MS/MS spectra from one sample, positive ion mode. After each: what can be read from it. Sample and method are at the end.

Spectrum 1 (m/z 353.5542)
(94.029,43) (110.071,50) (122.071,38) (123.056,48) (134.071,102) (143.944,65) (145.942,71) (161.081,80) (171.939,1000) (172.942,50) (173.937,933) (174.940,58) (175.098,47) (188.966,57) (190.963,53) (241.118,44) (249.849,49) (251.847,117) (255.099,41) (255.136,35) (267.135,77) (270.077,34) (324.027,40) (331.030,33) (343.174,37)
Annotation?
Low-mass fragments fit 134.071 C7H8N3+, 110.071 C5H8N3+. Observed at 5.2 min.

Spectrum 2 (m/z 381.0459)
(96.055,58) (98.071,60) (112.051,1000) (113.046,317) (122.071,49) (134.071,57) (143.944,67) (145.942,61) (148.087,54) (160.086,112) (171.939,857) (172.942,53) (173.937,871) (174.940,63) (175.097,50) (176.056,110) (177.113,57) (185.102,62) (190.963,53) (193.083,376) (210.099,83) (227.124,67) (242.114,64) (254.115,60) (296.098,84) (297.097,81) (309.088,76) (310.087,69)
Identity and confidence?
Low-mass fragments fit 160.086 C9H10N3+, 134.071 C7H8N3+, 112.051 C4H6N3O+, 98.071 C4H8N3+, 96.055 C4H6N3+. Observed at 5.2 min.

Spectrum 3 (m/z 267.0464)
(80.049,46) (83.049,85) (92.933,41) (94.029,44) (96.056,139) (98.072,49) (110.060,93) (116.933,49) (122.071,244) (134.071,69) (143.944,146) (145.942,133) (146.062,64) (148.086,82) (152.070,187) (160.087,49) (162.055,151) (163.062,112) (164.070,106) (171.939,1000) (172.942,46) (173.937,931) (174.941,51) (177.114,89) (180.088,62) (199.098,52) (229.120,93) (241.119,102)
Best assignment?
Low-mass fragments fit 83.049 C5H7O+. Observed at 5.2 min.

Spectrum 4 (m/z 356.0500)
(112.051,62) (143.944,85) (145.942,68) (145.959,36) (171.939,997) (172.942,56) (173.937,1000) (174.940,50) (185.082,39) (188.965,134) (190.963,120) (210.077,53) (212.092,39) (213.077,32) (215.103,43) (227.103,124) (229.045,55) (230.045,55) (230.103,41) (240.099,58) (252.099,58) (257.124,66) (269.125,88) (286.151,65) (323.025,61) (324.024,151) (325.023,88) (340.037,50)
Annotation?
Precursor loses CH4O to 324.024. Low-mass fragments fit 112.051 C4H6N3O+. Observed at 5.3 min.

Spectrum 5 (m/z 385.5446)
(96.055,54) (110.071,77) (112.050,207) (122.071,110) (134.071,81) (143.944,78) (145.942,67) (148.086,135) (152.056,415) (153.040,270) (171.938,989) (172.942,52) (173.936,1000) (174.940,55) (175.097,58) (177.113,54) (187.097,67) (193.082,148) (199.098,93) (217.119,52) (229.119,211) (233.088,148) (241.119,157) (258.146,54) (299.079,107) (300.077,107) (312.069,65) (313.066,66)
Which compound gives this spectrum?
Low-mass fragments fit 148.086 C8H10N3+, 134.071 C7H8N3+, 122.071 C6H8N3+, 112.050 C4H6N3O+, 110.071 C5H8N3+, 96.055 C4H6N3+. Observed at 5.3 min.

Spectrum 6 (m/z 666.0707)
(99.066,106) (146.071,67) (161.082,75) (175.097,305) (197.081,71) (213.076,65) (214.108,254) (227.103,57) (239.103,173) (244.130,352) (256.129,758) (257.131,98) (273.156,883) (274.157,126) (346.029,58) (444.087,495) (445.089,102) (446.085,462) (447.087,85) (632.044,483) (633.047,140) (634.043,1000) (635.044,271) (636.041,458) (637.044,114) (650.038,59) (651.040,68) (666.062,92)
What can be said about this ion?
Precursor loses CH4O to 634.043. Low-mass fragments fit 146.071 C8H8N3+, 99.066 C3H7N4+. Observed at 5.3 min.

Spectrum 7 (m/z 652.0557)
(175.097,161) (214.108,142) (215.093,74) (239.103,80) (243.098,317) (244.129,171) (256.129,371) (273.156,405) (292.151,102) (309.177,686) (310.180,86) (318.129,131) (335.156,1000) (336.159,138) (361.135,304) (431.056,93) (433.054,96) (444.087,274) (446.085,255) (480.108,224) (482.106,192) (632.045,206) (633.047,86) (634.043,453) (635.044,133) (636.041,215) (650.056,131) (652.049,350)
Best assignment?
No confident match or formula. Observed at 5.3 min.

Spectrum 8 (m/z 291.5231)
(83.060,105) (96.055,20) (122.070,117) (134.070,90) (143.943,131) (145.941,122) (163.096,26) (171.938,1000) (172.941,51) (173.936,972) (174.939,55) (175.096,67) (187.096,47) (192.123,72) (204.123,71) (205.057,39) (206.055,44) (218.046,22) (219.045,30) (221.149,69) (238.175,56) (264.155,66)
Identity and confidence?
Low-mass fragments fit 83.060 C4H7N2+. Observed at 5.4 min.

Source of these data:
Species: Agelas (sponge)
Study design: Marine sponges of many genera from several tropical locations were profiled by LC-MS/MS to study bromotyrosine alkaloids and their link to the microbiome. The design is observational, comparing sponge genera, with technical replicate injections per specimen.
Material: frozen sponge tissue
Method: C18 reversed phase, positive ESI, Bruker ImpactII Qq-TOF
Extract: dichloromethane-methanol (1:1)
Setting: Solomon Islands
Dataset: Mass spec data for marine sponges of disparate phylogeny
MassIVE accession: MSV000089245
